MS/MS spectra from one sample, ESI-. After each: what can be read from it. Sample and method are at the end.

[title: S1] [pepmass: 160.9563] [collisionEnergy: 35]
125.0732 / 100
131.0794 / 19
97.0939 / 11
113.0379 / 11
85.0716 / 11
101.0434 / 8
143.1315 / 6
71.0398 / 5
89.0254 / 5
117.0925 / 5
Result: Composition C6H3Cl2O-; not identified further. A better scan would help confirm this. Some main peaks are unassigned, so the spectrum may be mixed. Elutes at 41.9 min.

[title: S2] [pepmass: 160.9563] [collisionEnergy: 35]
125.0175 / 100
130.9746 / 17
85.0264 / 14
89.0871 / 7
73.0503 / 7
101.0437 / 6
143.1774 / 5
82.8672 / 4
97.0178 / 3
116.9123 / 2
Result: Best ion formula, uncertain: C6H3Cl2O-. Possibly formed in the source. Some main peaks are unassigned, so the spectrum may be mixed. Elutes at 42.3 min.

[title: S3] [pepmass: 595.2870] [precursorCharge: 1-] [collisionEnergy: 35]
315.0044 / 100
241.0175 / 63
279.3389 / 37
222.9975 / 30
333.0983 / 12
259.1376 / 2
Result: Best ion formula, uncertain: C27H48O12P-. Elutes at 42.3 min.

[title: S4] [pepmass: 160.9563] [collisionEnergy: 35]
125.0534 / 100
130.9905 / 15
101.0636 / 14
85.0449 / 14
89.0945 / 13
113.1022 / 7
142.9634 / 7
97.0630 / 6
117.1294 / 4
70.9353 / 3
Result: Composition C6H3Cl2O-; not identified further. A better scan would help confirm this. Some main peaks are unassigned, so the spectrum may be mixed. Elutes at 41.9 min.

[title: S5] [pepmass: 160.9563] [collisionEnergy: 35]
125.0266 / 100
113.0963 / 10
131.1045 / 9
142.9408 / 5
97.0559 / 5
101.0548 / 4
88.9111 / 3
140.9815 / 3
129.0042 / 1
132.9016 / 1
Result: Best ion formula, uncertain: C6H3Cl2O-. Possibly formed in the source. Some main peaks are unassigned, so the spectrum may be mixed. Elutes at 42.3 min.

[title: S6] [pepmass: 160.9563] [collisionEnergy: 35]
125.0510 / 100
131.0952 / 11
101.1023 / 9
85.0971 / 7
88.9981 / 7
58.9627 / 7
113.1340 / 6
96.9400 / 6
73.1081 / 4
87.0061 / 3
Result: Best ion formula, uncertain: C6H3Cl2O-. Possibly formed in the source. Some main peaks are unassigned, so the spectrum may be mixed. Elutes at 42.3 min.

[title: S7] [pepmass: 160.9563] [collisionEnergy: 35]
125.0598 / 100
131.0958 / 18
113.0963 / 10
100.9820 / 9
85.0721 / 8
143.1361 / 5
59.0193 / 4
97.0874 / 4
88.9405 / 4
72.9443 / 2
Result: Best ion formula, uncertain: C6H3Cl2O-. A better scan would help confirm this. Some main peaks are unassigned, so the spectrum may be mixed. Elutes at 41.5 min.

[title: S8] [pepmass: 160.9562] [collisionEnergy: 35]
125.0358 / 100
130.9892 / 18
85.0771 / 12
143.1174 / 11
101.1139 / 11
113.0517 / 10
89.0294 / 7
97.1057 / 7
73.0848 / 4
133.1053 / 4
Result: Composition C6H3Cl2O-; not identified further. A better scan would help confirm this. Some main peaks are unassigned, so the spectrum may be mixed. Elutes at 42.1 min.

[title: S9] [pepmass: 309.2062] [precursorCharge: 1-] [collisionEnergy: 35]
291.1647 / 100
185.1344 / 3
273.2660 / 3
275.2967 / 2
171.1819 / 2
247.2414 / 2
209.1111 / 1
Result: Best ion formula, uncertain: C18H29O4-. A better scan would help confirm this. Some main peaks are unassigned, so the spectrum may be mixed. Elutes at 42.2 min.

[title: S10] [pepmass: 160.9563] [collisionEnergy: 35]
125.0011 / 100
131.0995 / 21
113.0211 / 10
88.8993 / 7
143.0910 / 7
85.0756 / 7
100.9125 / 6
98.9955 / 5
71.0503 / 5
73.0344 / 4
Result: Composition C6H3Cl2O-; not identified further. A better scan would help confirm this. Some main peaks are unassigned, so the spectrum may be mixed. Elutes at 42.0 min.

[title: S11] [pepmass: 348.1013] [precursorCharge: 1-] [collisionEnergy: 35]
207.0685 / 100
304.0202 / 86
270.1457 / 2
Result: Best ion formula, uncertain: C16H18N3O4S-. A better scan would help confirm this. Elutes at 41.9 min.

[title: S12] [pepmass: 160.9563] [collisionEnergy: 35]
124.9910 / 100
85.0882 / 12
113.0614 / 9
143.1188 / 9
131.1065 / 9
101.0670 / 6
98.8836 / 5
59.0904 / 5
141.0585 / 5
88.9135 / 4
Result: Best ion formula, uncertain: C6H3Cl2O-. A better scan would help confirm this. Some main peaks are unassigned, so the spectrum may be mixed. Elutes at 41.5 min.

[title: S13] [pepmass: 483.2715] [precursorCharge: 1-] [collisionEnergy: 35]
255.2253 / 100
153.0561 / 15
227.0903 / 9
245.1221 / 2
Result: Best ion formula, uncertain: C22H44O9P-. A better scan would help confirm this. Confidence 0.70. Elutes at 41.5 min.
Assigned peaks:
  153.0561 C8H9O3-
  227.0903 C11H15O5-

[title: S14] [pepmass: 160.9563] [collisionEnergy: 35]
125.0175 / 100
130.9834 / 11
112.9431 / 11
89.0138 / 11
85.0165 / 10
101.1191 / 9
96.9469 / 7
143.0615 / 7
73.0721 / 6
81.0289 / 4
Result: Composition C6H3Cl2O-; not identified further. A better scan would help confirm this. Some main peaks are unassigned, so the spectrum may be mixed. Elutes at 42.1 min.

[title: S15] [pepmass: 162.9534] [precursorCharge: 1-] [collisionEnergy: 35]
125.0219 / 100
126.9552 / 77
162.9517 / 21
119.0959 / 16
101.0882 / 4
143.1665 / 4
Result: Best ion formula, uncertain: C6H3Cl2O-. The selected precursor is its M+2 isotope peak. Elutes at 42.0 min.

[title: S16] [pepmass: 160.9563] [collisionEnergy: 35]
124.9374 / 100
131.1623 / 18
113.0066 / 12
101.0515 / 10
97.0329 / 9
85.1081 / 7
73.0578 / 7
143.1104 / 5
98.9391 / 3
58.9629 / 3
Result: Best ion formula, uncertain: C6H3Cl2O-. Possibly formed in the source. Elutes at 42.2 min.

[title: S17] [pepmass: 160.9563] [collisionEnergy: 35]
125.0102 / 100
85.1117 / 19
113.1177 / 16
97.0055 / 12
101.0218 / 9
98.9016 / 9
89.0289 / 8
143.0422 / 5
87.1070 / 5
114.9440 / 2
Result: Composition C6H3Cl2O-; not identified further. A better scan would help confirm this. Some main peaks are unassigned, so the spectrum may be mixed. Elutes at 41.8 min.

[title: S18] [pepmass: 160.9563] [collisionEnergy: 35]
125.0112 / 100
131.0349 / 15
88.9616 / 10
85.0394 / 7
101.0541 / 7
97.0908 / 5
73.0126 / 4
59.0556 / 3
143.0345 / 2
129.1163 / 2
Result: Best ion formula, uncertain: C6H3Cl2O-. A better scan would help confirm this. Some main peaks are unassigned, so the spectrum may be mixed. Elutes at 41.6 min.

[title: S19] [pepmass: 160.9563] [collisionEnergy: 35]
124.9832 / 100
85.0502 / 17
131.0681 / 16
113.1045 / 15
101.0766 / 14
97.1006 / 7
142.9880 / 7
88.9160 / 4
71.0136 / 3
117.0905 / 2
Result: Best ion formula, uncertain: C6H3Cl2O-. A better scan would help confirm this. Some main peaks are unassigned, so the spectrum may be mixed. Elutes at 41.7 min.

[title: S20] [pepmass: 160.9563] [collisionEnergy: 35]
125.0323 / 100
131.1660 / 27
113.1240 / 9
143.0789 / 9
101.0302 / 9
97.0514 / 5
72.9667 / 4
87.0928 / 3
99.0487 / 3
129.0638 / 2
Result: Composition C6H3Cl2O-; not identified further. A better scan would help confirm this. Some main peaks are unassigned, so the spectrum may be mixed. Elutes at 41.9 min.

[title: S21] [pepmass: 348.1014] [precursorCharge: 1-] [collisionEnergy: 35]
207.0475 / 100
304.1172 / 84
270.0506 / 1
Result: Tentatively Ampicillin, CC1(C)SC2C(NC(=O)C(N)c3ccccc3)C(=O)N2C1C(=O)O or a related isomer (C16H19N3O4S, [M-H]-). A better scan would help confirm this. Confidence 0.56. Elutes at 41.6 min.
Structure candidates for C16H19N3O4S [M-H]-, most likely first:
  0.56 Ampicillin, CC1(C)SC2C(NC(=O)C(N)c3ccccc3)C(=O)N2C1C(=O)O
  0.06 CC1(C)SC2CN(NC(=O)Cc3ccccc3)C(=O)N2C1C(=O)O
  0.06 Penicillin T, CC1(C)SC2C(NC(=O)Cc3ccc(N)cc3)C(=O)N2C1C(=O)O
  0.04 cephradine, CC1=C(C(=O)O)N2C(=O)C(NC(=O)C(N)C3=CCC=CC3)C2SC1
  0.28 other
Assigned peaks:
  207.0475 C11H11O2S-

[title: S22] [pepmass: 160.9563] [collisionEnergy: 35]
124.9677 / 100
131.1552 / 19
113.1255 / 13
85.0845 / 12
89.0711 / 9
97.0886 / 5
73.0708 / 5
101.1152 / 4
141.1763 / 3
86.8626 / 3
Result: Best ion formula, uncertain: C6H3Cl2O-. Possibly formed in the source. Some main peaks are unassigned, so the spectrum may be mixed. Elutes at 41.8 min.

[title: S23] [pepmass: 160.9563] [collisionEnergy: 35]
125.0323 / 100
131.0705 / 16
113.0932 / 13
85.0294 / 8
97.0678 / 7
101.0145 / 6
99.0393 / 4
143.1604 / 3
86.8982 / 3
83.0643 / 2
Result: Composition C6H3Cl2O-; not identified further. A better scan would help confirm this. Some main peaks are unassigned, so the spectrum may be mixed. Elutes at 42.2 min.

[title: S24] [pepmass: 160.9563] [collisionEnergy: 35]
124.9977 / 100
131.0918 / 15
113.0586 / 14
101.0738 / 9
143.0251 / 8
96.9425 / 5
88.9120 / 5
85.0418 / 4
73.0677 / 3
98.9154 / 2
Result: Composition C6H3Cl2O-; not identified further. A better scan would help confirm this. Some main peaks are unassigned, so the spectrum may be mixed. Elutes at 41.9 min.

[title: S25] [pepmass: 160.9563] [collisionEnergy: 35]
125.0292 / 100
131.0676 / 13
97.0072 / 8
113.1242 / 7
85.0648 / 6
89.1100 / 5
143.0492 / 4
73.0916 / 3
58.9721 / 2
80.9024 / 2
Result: Composition C6H3Cl2O-; not identified further. A better scan would help confirm this. Some main peaks are unassigned, so the spectrum may be mixed. Elutes at 42.0 min.

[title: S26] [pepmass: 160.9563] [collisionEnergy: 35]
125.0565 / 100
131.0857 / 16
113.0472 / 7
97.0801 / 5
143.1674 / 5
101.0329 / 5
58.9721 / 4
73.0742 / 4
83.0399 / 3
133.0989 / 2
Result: Best ion formula, uncertain: C6H3Cl2O-. A better scan would help confirm this. Some main peaks are unassigned, so the spectrum may be mixed. Elutes at 41.7 min.

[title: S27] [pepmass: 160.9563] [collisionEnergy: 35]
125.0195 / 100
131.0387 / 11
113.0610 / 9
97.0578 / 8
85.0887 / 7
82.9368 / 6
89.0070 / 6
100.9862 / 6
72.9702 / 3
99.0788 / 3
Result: Composition C6H3Cl2O-; not identified further. A better scan would help confirm this. Some main peaks are unassigned, so the spectrum may be mixed. Elutes at 42.2 min.

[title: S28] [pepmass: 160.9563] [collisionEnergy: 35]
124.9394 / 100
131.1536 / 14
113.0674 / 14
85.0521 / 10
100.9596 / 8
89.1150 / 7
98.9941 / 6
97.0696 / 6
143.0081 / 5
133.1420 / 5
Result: Best ion formula, uncertain: C6H3Cl2O-. A better scan would help confirm this. Some main peaks are unassigned, so the spectrum may be mixed. Elutes at 41.6 min.

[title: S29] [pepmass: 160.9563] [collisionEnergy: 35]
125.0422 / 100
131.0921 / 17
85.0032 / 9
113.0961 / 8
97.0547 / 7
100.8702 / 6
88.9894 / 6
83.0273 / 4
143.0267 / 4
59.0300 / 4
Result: Best ion formula, uncertain: C6H3Cl2O-. Possibly formed in the source. Some main peaks are unassigned, so the spectrum may be mixed. Elutes at 41.8 min.

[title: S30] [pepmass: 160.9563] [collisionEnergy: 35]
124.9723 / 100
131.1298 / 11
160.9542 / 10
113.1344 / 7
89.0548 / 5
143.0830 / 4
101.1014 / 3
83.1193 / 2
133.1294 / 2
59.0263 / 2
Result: Best ion formula, uncertain: C6H3Cl2O-. Possibly formed in the source. Some main peaks are unassigned, so the spectrum may be mixed. Elutes at 42.2 min.

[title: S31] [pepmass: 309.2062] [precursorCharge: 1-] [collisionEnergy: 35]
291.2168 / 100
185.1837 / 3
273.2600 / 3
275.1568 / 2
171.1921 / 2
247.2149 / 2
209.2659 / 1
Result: Best ion formula, uncertain: C18H29O4-. A better scan would help confirm this. Some main peaks are unassigned, so the spectrum may be mixed. Elutes at 42.2 min.

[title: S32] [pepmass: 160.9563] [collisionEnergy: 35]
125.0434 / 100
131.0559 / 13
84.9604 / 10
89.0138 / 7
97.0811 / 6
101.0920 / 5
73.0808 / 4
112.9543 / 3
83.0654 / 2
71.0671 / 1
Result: Best ion formula, uncertain: C6H3Cl2O-. A better scan would help confirm this. Some main peaks are unassigned, so the spectrum may be mixed. Elutes at 41.6 min.

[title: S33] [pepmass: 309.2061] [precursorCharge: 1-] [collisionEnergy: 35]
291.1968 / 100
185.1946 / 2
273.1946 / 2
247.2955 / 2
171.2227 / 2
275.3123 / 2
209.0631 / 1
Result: Best ion formula, uncertain: C18H29O4-. Confidence 0.55. Elutes at 42.3 min.
Assigned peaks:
  291.1968 C18H27O3-

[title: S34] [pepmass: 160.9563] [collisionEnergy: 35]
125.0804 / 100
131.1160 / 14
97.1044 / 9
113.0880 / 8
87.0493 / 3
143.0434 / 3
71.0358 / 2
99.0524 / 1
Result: Composition C6H3Cl2O-; not identified further. A better scan would help confirm this. Some main peaks are unassigned, so the spectrum may be mixed. Elutes at 42.1 min.

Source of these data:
Listed for the study as a whole: Jatropha curcas, blank sample
MS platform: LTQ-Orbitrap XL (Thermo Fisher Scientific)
Sample metadata: dev stage: stage 2; tissue: fruit; organism: Jatropha curcas
Project: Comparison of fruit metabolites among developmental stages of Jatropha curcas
